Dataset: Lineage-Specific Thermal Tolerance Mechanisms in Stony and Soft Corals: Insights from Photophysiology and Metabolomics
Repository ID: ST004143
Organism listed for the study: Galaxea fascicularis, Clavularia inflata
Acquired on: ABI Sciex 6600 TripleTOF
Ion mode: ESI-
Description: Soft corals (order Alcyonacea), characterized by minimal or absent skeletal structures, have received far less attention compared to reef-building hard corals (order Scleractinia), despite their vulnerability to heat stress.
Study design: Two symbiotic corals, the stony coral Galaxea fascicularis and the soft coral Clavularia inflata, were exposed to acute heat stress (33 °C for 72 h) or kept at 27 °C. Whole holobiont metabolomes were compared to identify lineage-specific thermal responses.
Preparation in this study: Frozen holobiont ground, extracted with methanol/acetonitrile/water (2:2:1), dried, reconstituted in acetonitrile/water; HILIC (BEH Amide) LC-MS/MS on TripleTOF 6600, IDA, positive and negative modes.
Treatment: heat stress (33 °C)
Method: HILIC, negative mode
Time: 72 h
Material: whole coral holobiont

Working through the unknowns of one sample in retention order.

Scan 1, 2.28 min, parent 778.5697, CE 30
301.213 <1>;
303.228 <2>;
331.261 <8> = C22H35O2-;
464.312 <1> = C23H47NO6P-;
494.364 <1> = C25H53NO6P-;
748.528 <8> = C43H75NO7P-;
778.572 <100> = C45H81NO7P- precursor
Call: Likely formula C45H82NO7P ([M-H]-, ion C45H81NO7P-). Class: Glycerophospholipids.

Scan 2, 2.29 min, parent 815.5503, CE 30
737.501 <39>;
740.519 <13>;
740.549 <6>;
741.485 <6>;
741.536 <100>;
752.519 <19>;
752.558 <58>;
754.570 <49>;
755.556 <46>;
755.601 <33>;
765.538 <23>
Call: Losses from the precursor: C2H5NO2 to 740.519, C6H6 to 737.501.

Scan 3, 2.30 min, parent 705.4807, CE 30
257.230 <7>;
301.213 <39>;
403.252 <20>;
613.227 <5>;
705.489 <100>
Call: Best ion formula, uncertain: C41H70O7P-.

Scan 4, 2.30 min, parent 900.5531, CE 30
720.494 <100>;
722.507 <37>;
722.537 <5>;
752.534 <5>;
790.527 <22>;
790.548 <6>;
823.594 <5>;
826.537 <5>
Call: Best ion formula, uncertain: C48H84ClNO10P-. This ion alone may not settle the call.

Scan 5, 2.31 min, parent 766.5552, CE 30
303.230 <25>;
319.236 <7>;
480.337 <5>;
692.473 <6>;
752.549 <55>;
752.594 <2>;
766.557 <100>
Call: A weak lead: PC 30:0, C38H76NO8P, [M+CH3COO]-. What was isolated is the M+2 isotope of that ion.

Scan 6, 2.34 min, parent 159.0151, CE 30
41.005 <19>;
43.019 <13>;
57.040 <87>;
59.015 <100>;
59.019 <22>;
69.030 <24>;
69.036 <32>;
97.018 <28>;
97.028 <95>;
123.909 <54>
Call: Small ions: 69.036 C4H5O-, 59.015 C2H3O2-. The spectrum may be mixed.

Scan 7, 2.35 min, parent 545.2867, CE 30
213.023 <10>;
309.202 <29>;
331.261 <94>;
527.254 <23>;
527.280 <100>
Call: Losses from the precursor: H2O to 527.280. Formula candidates: C29H41N2O8- 0.16; C26H45N2O8S- 0.14; C22H45N2O13- 0.10.

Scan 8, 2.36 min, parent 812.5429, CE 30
275.199 <5> = C18H27O2-;
738.507 <100> = C41H73NO8P-;
752.551 <7>
Call: Likely the lipid PC 34:4 (C42H76NO8P, [M+CH3COO]-). A better scan would help confirm this.

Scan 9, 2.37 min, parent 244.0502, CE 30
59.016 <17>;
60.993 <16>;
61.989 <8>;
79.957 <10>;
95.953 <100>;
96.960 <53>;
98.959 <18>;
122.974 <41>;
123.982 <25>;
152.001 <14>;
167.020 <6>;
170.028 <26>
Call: Likely inorganic or metal-containing ion.

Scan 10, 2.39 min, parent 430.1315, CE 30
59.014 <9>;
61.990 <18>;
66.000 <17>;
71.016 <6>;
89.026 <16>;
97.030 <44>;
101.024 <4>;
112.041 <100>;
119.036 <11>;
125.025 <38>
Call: Small ions: 112.041 C5H6NO2-, 59.014 C2H3O2-. Formula candidates: C18H24NO11- 0.49; C22H24NO6S- 0.44.

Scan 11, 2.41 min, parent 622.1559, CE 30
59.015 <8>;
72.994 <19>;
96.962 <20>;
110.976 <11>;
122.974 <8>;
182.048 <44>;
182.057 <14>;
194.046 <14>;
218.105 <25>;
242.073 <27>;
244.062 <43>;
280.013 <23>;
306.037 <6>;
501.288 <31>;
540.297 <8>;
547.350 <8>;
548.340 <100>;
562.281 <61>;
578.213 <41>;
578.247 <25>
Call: Small ions: 72.994 C2HO3-, 59.015 C2H3O2-. The spectrum may be mixed.

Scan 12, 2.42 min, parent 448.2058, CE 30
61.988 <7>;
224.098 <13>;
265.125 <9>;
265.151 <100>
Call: Formula candidates: C20H35NO8P- 0.39.

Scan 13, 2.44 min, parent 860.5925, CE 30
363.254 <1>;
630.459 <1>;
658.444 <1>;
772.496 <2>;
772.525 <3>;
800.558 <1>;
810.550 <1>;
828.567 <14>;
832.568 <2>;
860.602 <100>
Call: Losses from the precursor: C2H4 to 832.568, CH4O to 828.567.

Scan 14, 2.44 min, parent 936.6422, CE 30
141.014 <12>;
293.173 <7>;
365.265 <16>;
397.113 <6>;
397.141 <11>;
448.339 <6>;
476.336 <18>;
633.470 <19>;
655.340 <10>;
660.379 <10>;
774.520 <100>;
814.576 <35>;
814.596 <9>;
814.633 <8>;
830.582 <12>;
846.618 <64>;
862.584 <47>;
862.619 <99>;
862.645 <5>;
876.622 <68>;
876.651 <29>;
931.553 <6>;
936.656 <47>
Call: Best ion formula, uncertain: C53H93NO10P-. What was isolated is the M+2 isotope of that ion.

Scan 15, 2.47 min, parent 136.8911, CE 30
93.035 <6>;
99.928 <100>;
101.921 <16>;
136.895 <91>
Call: Likely inorganic or metal-containing ion.

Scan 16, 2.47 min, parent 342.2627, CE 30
72.045 <16> = C3H6NO-;
74.024 <100> = C2H4NO2-;
96.957 <24>
Call: Best ion formula, uncertain: C19H36NO4-.
Candidates for C19H37NO4 [M-H]-, with the chance of each: 2-(17-hydroxyheptadecanoylamino)acetic acid, O=C(O)CNC(=O)CCCCCCCCCCCCCCCCO, p=0.28; other, p=0.72

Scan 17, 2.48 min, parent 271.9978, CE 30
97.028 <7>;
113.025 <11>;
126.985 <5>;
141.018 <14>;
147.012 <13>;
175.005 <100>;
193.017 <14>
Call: Small ions: 113.025 C5H5O3-. Formula candidates: C7H11ClNO6S- 0.21.

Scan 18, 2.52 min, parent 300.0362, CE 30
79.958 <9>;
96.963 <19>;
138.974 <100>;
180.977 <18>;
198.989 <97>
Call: [M-H]- of C8H15NO9S; best candidate, uncertain: N-Acetylglucosamine 6-sulfate, CC(=O)NC1C(O)OC(COS(=O)(=O)O)C(O)C1O.
Candidates for C8H15NO9S [M-H]-, with the chance of each: N-Acetylglucosamine 6-sulfate, CC(=O)NC1C(O)OC(COS(=O)(=O)O)C(O)C1O, p=0.60; N-Acetylgalactosamine 6-sulfate, CC(=O)NC(C=O)C(O)C(O)C(O)COS(=O)(=O)O, p=0.03; other, p=0.37

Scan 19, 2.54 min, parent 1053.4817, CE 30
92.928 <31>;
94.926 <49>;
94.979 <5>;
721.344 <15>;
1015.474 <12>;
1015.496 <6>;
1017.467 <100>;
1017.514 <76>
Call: Losses from the precursor: HCl to 1017.514, 2 H2O to 1017.467.
